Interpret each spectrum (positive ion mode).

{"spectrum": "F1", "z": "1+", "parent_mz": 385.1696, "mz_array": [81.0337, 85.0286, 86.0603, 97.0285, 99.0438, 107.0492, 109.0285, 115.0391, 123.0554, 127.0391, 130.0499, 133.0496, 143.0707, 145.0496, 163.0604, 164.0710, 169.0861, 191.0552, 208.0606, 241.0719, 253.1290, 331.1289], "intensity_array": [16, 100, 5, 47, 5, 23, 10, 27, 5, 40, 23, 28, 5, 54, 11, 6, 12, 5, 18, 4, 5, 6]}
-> Likely formula C15H28O11 ([M+H]+, ion C15H29O11+). (p = 0.73). Elutes at 0.5 min.
Peak assignments: 81.0337: C5H5O+; 85.0286: C4H5O2+; 97.0285: C5H5O2+; 99.0438: C5H7O2+; 107.0492: C7H7O+; 109.0285: C6H5O2+; 115.0391: C5H7O3+; 127.0391: C6H7O3+; 133.0496: C5H9O4+; 143.0707: C7H11O3+; 145.0496: C6H9O4+; 163.0604: C6H11O5+; 169.0861: C9H13O3+; 191.0552: C7H11O6+; 253.1290: C10H21O7+

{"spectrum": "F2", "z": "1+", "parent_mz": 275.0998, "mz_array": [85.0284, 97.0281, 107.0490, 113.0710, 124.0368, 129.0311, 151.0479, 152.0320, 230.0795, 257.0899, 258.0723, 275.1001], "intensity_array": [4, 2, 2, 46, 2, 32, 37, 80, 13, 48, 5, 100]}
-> Tentative composition C12H16N2NaO4+. (p = 0.54). Elutes at 0.5 min.
Peak assignments: 85.0284: C4H5O2+; 113.0710: C5H9N2O+; 129.0311: C7H6NaO+; 151.0479: C5H8N2NaO2+; 152.0320: C5H7NNaO3+; 230.0795: C11H13NNaO3+ (loss of CH3NO); 257.0899: C12H14N2NaO3+ (loss of H2O); 275.1001: precursor
Structure candidates for C12H16N2O4 [M+Na]+, most likely first: NC(CCC(=O)NCc1ccccc1O)C(=O)O, p=0.21; NC(CCC(=O)NCc1ccc(O)cc1)C(=O)O, p=0.10; something else, p=0.69

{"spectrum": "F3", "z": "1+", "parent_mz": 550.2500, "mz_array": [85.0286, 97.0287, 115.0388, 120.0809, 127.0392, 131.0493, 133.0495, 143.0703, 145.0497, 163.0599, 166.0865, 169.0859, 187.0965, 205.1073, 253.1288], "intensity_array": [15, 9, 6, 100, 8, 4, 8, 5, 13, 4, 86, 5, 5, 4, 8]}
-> Tentative formulas, best first: C24H40NO13+ (100% of fragment height). The first would be C24H36O13 as [M+NH4]+. Assuming C24H40NO13+: fragments: 253.1288 C10H21O7+, 187.0965 C9H15O4+, 169.0859 C9H13O3+, 166.0865 C9H12NO2+, 145.0497 C6H9O4+, 143.0703 C7H11O3+, 133.0495 C5H9O4+, 127.0392 C6H7O3+, 115.0388 C5H7O3+, 97.0287 C5H5O2+, 85.0286 C4H5O2+. Elutes at 0.5 min.

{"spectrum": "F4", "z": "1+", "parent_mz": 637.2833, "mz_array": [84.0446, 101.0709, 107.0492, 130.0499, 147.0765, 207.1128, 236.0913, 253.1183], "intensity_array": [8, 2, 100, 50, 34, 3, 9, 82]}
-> Fragments with one fitting formula: 147.0765 C5H11N2O3+, 130.0499 C5H8NO3+, 107.0492 C7H7O+, 84.0446 C4H6NO+. Tentative formulas, best first: C27H45N2O15+ (95% of fragment height). Elutes at 0.5 min.

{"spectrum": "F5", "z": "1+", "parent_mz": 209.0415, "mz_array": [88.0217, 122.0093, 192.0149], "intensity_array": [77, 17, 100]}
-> Likely 2-amino-3-(dimethylcarbamothioylsulfanyl)propanoic acid, CN(C)C(=S)SCC(N)C(=O)O (C6H12N2O2S2, [M+H]+). Likely class: Carboxylic acids and derivatives. (p = 0.75). Elutes at 0.5 min.
Peak assignments: 88.0217: C3H6NS+; 122.0093: C3H8NS2+ (loss of C3H5NO2); 192.0149: C6H10NO2S2+ (loss of NH3)
Structure candidates for C6H12N2O2S2 [M+H]+, most likely first: 2-amino-3-(dimethylcarbamothioylsulfanyl)propanoic acid, CN(C)C(=S)SCC(N)C(=O)O, p=0.75; something else, p=0.25

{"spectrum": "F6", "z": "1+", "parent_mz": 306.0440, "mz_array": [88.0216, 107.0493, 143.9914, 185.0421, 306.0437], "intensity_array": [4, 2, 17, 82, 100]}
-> Likely CN(C)C(=S)SC1OC(CO)C(O)C(O)C1O (C9H17NO5S2, [M+Na]+). (p = 0.75). Elutes at 0.6 min.
Peak assignments: 88.0216: C3H6NS+; 143.9914: C3H7NNaS2+; 306.0437: precursor
Structure candidates for C9H17NO5S2 [M+Na]+, most likely first: CN(C)C(=S)SC1OC(CO)C(O)C(O)C1O, p=0.75; something else, p=0.25

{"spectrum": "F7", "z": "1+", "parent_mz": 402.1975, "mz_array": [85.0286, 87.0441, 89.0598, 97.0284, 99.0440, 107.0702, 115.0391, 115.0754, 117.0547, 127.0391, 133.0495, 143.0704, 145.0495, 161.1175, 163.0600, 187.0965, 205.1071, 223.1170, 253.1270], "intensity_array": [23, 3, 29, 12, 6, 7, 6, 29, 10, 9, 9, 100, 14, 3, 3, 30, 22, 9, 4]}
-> Likely formula C15H28O11 ([M+NH4]+, ion C15H32NO11+). (p = 0.81). Elutes at 0.6 min.
Peak assignments: 85.0286: C4H5O2+; 89.0598: C4H9O2+; 97.0284: C5H5O2+; 99.0440: C5H7O2+; 107.0702: C4H11O3+; 115.0391: C5H7O3+; 115.0754: C6H11O2+; 117.0547: C5H9O3+; 127.0391: C6H7O3+; 133.0495: C5H9O4+; 143.0704: C7H11O3+; 145.0495: C6H9O4+; 187.0965: C9H15O4+; 205.1071: C9H17O5+; 223.1170: C9H19O6+

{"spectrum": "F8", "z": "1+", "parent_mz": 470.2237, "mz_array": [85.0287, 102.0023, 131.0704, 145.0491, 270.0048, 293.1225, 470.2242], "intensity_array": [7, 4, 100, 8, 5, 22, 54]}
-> Likely formula C19H32O12 ([M+NH4]+, ion C19H36NO12+). (p = 0.71). Elutes at 0.6 min.
Peak assignments: 85.0287: C4H5O2+; 131.0704: C6H11O3+; 145.0491: C6H9O4+; 293.1225: C12H21O8+; 470.2242: precursor

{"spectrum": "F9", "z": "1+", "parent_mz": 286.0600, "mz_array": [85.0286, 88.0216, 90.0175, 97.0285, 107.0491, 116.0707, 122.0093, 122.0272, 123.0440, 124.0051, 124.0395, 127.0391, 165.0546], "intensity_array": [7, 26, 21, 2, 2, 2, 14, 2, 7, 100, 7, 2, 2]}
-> Fragments with one fitting formula: 124.0395 C6H6NO2+, 123.0440 C7H7O2+, 85.0286 C4H5O2+. Elutes at 0.6 min.

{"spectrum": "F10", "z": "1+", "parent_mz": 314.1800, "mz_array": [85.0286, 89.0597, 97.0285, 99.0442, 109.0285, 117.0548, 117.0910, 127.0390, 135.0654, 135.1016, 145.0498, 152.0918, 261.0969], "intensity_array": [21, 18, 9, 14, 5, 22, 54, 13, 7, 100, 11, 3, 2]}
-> Tentative composition C12H28NO8+. (p = 0.60). Elutes at 0.6 min.
Peak assignments: 85.0286: C4H5O2+; 89.0597: C4H9O2+; 97.0285: C5H5O2+; 99.0442: C5H7O2+; 109.0285: C6H5O2+; 117.0548: C5H9O3+; 117.0910: C6H13O2+; 127.0390: C6H7O3+; 135.0654: C5H11O4+; 135.1016: C6H15O3+; 145.0498: C6H9O4+

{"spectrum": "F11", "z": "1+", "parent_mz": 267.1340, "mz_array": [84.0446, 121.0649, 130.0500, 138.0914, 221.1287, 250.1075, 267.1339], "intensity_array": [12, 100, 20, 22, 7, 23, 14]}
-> Likely gamma-glutamyltyramine, NC(CCC(=O)NCCc1ccc(O)cc1)C(=O)O (C13H18N2O4, [M+H]+). Likely class: Carboxylic acids and derivatives. (p = 0.72). Elutes at 0.6 min.
Peak assignments: 84.0446: C4H6NO+; 121.0649: C8H9O+ (piece *CCc1ccc(O)cc1); 130.0500: C5H8NO3+ (piece *C(=O)CCC(N)C(=O)O); 138.0914: C8H12NO+ (piece *NCCc1ccc(O)cc1); 221.1287: C12H17N2O2+ (loss of CH2O2); 250.1075: C13H16NO4+ (loss of NH3); 267.1339: precursor
Structure candidates for C13H18N2O4 [M+H]+, most likely first: gamma-glutamyltyramine, NC(CCC(=O)NCCc1ccc(O)cc1)C(=O)O, p=0.72; NC(=O)CCC(NCCc1ccc(O)cc1)C(=O)O, p=0.03; something else, p=0.25

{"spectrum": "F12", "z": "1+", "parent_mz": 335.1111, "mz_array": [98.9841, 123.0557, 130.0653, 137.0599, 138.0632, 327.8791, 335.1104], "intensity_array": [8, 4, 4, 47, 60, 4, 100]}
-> Tentative composition C12H24KO8+. This ion alone may not settle the call. Elutes at 0.6 min.

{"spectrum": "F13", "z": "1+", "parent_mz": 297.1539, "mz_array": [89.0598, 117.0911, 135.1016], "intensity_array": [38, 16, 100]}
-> Tentative composition C12H25O8+. (p = 0.63). Elutes at 0.6 min.
Peak assignments: 89.0598: C4H9O2+; 117.0911: C6H13O2+; 135.1016: C6H15O3+

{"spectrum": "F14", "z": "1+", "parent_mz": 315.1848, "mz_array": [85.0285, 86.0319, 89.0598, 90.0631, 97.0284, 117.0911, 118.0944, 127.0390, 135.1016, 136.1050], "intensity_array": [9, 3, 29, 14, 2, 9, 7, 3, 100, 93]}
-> Likely formula C12H24O8 ([M+NH4]+, ion C12H28NO8+). Likely class: Organooxygen compounds. What was isolated is the M+1 isotope of that ion. (p = 0.92). Elutes at 0.6 min.

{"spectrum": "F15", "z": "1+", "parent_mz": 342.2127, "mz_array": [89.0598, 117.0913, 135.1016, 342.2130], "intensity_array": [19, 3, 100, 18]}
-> Tentative formulas, best first: C14H32NO8+ (87% of fragment height). The first would be C14H28O8 as [M+NH4]+. Assuming C14H32NO8+: assigned ions: 135.1016 C6H15O3+, 89.0598 C4H9O2+. Elutes at 0.6 min.

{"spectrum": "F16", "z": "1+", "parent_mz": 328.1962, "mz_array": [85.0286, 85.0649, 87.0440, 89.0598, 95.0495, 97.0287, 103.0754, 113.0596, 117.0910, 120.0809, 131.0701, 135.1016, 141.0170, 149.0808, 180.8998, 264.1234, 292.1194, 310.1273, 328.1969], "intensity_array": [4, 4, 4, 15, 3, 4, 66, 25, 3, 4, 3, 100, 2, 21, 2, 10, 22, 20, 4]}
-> Fragments with one fitting formula: 135.1016 C6H15O3+, 103.0754 C5H11O2+, 89.0598 C4H9O2+. Tentative formulas, best first: C13H30NO8+ (75% of fragment height). Elutes at 0.7 min.

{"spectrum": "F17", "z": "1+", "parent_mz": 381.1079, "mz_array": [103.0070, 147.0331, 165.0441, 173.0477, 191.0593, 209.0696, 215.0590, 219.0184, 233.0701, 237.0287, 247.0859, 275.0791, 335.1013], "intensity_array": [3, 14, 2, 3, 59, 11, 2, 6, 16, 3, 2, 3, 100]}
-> Likely metal adduct ion. This scan alone may not settle the call. (p = 0.68). Elutes at 0.7 min.

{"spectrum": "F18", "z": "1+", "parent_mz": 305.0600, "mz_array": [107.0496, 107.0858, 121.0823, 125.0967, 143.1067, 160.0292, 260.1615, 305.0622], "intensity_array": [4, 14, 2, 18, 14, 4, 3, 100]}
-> Fragments with one fitting formula: 107.0858 C8H11+, 107.0496 C7H7O+. Elutes at 0.9 min.

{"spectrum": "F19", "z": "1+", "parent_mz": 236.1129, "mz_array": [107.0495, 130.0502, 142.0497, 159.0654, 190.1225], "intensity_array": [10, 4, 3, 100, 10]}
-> Tentatively triacetin, CC(=O)OCC(COC(C)=O)OC(C)=O or a related isomer (C9H14O6, [M+NH4]+). (p = 0.52). Elutes at 1.0 min.
Peak assignments: 107.0495: C7H7O+; 159.0654: C7H11O4+ (loss of C2H7NO2)
Structure candidates for C9H14O6 [M+NH4]+, most likely first: triacetin, CC(=O)OCC(COC(C)=O)OC(C)=O, p=0.41; something else, p=0.59

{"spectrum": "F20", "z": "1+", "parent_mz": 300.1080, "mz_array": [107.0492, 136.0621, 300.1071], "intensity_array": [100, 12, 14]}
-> Composition C13H18NO7+; not identified further. This scan alone may not settle the call. (p = 0.97). Elutes at 1.0 min.
Peak assignments: 107.0492: C7H7O+; 300.1071: precursor

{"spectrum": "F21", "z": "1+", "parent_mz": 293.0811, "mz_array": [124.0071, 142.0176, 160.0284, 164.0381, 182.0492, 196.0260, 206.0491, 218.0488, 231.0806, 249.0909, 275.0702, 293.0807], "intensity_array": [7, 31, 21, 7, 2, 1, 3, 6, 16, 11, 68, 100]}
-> Reads as calcium adduct ion (CaC12H17N2O4+). (p = 0.71). Elutes at 1.1 min.

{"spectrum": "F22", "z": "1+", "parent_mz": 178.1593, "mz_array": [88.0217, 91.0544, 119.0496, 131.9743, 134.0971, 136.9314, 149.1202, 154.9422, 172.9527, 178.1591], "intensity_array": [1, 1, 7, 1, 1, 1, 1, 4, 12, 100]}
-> Tentative composition C12H20N+. The call may need more than this one scan. Elutes at 1.1 min.

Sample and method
Sample origin: Cucumis melo
Instrument: Q Exactive
Run details: treatment: uninoculated control; time: 5 days; material: root, middle section
Dataset: bacterized roots
